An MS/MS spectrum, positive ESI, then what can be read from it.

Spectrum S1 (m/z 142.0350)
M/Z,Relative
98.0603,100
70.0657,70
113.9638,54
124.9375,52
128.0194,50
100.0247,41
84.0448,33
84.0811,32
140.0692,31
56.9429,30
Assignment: Neutral losses: C2H2O to 100.0247. No confident formula. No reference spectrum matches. Observed at 19 s.

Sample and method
Organism or sample type: Mus musculus
Acquired on: Q Exactive Plus
Preparation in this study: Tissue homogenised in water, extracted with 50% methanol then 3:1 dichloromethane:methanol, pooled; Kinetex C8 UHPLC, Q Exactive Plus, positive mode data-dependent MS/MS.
Sample metadata: time: 17 days after infection; material: oesophagus; strain: C3H/HeJ; treatment: infected, benznidazole; health: acute Chagas disease; method: C8 column, positive mode, Q Exactive Plus
Title: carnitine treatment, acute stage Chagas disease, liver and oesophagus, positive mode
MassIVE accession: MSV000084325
